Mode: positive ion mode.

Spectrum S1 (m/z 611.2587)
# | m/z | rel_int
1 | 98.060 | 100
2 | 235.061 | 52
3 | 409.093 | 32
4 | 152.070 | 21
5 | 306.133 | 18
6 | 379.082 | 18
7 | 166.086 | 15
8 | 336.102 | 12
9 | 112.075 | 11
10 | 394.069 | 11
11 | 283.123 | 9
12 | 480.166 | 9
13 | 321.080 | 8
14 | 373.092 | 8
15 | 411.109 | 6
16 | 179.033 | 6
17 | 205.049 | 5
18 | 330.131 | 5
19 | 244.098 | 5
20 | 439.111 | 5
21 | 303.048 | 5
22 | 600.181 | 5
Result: Ion formula probably C32H39N2O10+. Another ion of the same compound would help confirm this. RT = 535 s.
Fragment ions: 480.166 = C26H26NO8+; 409.093 = C22H17O8+; 394.069 = C21H14O8+•; 373.092 = C19H17O8+; 336.102 = C23H14NO2+; 321.080 = C12H17O10+; 306.133 = C16H20NO5+; 283.123 = C20H15N2+; 235.061 = C12H11O5+; 205.049 = C11H9O4+; 179.033 = C9H7O4+; 166.086 = C9H12NO2+; 152.070 = C8H10NO2+; 112.075 = C6H10NO+; 98.060 = C5H8NO+

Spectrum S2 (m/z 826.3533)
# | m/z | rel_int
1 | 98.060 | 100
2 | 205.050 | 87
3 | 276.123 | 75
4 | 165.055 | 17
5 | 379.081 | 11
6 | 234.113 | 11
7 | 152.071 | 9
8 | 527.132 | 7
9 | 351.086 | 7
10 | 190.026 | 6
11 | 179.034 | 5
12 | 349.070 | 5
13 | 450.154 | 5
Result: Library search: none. No confident formula. By mass alone: 152.071 C8H10NO2+, 98.060 C5H8NO+. RT = 538 s

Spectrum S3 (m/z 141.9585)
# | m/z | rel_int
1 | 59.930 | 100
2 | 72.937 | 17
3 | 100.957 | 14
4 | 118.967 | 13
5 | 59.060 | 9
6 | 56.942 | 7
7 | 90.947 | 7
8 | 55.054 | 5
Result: Likely inorganic or metal-containing ion. RT = 538 s

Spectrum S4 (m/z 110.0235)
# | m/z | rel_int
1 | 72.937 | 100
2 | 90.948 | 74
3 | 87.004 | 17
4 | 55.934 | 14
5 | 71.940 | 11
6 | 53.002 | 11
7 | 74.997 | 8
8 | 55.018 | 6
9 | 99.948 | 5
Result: The ion is C5H4NO2+. Possibly formed in the source. Some main peaks are unassigned, so the spectrum may be mixed. RT = 545 s

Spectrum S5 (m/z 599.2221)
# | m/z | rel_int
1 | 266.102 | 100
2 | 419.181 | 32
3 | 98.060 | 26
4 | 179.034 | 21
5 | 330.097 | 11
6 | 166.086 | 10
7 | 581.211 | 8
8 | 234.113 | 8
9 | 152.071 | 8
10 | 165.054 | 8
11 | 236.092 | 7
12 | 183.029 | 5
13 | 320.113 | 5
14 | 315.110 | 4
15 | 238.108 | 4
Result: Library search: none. Formula candidates: C30H35N2O11+, score 0.13. By mass alone: 166.086 C9H12NO2+, 152.071 C8H10NO2+, 98.060 C5H8NO+. RT = 546 s

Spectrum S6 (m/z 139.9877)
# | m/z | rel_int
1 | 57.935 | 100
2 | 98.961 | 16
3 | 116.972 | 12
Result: Likely inorganic or metal-containing ion. RT = 546 s

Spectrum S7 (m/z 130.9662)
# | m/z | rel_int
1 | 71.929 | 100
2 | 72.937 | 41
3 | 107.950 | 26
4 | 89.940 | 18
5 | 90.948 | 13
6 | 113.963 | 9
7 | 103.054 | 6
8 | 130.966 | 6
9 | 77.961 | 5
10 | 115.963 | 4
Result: Likely inorganic or metal-containing ion. RT = 547 s

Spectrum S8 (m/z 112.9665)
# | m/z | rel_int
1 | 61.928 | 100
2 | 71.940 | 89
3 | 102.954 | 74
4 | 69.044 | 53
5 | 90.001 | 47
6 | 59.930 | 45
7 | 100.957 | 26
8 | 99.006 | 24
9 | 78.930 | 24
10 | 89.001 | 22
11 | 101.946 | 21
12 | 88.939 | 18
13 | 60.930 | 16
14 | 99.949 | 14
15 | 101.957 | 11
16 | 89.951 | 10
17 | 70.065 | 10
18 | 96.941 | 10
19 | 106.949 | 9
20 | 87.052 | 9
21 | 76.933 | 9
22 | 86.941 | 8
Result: Likely inorganic or metal-containing ion. RT = 548 s

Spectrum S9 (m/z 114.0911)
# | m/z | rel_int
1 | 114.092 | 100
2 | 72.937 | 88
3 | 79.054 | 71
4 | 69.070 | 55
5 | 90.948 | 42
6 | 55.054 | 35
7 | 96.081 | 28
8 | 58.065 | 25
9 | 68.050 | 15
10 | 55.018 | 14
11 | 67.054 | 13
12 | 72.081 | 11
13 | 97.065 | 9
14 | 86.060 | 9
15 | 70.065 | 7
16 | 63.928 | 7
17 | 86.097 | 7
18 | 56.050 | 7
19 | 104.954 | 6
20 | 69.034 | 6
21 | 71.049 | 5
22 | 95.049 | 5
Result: C6H12NO+; most likely C6H11NO as [M+H]+. No structure assigned. RT = 549 s.
Structure candidates, most likely first: Caprolactam, OC1=NCCCCC1 as [M+H]+ 0.12; Aminocaproic acid, NCCCCCC(=O)O as [M+H-H2O]+ 0.04; Leucine, CC(C)CC(N)C(=O)O as [M+H-H2O]+ 0.04; 3-iminohexan-2-one, CCCC(=N)C(C)=O as [M+H]+ 0.03; not listed 0.77
Fragment ions: 114.092 = C6H12NO+ (precursor); 97.065 = C6H9O+ (loss of NH3); 96.081 = C6H10N+ (loss of H2O); 86.097 = C5H12N+ (loss of CO); 86.060 = C4H8NO+ (loss of C2H4); 79.054 = C6H7+ (loss of H2O + NH3); 72.081 = C4H10N+ (loss of C2H2O); 71.049 = C4H7O+ (loss of C2H5N); 70.065 = C4H8N+ (loss of C2H4O); 69.070 = C5H9+ (loss of CH3NO); 69.034 = C4H5O+ (loss of C2H7N); 68.050 = C4H6N+ (loss of C2H6O); 67.054 = C5H7+ (loss of CH5NO); 58.065 = C3H8N+ (loss of C3H4O); 56.050 = C3H6N+ (loss of C3H6O); 55.054 = C4H7+ (loss of C2H5NO); 55.018 = C3H3O+ (loss of C3H9N)

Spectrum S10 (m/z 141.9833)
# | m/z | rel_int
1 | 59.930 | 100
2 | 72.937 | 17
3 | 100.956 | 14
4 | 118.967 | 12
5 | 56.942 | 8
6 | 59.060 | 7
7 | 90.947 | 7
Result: Likely inorganic or metal-containing ion. RT = 551 s

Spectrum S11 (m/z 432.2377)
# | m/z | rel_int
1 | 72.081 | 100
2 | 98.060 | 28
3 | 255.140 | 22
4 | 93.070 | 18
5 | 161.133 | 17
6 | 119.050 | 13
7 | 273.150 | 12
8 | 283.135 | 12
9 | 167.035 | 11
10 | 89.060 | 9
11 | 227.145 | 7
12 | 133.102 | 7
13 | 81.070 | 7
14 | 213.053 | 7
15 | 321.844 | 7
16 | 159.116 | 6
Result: Ion formula probably C24H34NO6+. A better scan would help confirm this. RT = 552 s.
Fragment ions: 283.135 = C21H17N+•; 213.053 = C13H9O3+; 161.133 = C12H17+; 159.116 = C12H15+; 133.102 = C10H13+; 119.050 = C8H7O+; 98.060 = C5H8NO+; 93.070 = C7H9+; 81.070 = C6H9+; 72.081 = C4H10N+

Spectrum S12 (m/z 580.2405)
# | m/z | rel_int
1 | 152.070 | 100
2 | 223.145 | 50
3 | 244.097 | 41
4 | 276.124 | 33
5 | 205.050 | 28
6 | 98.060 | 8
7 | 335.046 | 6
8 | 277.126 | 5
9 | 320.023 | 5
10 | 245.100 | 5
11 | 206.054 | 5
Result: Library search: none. No confident formula. By mass alone: 152.070 C8H10NO2+, 98.060 C5H8NO+. RT = 553 s

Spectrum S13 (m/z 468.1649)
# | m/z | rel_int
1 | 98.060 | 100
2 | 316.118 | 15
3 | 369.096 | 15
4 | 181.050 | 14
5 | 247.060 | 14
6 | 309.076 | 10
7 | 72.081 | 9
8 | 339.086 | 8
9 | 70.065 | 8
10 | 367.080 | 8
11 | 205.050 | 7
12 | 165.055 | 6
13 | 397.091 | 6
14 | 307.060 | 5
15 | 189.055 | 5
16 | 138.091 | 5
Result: Likely metal adduct ion. RT = 557 s

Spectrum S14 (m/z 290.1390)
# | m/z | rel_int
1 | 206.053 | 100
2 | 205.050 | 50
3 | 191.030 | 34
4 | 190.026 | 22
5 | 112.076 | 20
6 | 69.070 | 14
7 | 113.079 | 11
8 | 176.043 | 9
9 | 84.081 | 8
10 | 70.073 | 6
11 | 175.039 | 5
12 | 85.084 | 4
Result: The ion is C16H20NO4+. Some main peaks are unassigned, so the spectrum may be mixed. RT = 559 s

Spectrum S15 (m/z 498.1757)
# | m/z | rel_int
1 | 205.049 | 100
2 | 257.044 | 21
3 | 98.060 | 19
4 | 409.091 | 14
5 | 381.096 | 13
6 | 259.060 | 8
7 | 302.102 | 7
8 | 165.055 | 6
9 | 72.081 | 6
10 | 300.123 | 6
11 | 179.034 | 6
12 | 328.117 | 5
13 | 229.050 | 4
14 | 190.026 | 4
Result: Ion formula probably C26H28NO9+. RT = 559 s.
Fragment ions: 409.091 = C22H17O8+ (loss of C4H11NO); 381.096 = C21H17O7+; 328.117 = C18H18NO5+; 302.102 = C16H16NO5+; 300.123 = C17H18NO4+; 259.060 = C14H11O5+; 257.044 = C14H9O5+; 229.050 = C13H9O4+; 205.049 = C11H9O4+; 179.034 = C9H7O4+; 165.055 = C9H9O3+; 98.060 = C5H8NO+; 72.081 = C4H10N+

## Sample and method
Organism: Piper
MS platform: Orbitrap ID-X
Preparation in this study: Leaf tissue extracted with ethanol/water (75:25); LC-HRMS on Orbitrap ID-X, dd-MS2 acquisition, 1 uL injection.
Material: leaf
Method: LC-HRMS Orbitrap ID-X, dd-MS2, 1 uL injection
Extract: ethanol/water 75:25
Data set: Piper Plants LC-HRMS Screening
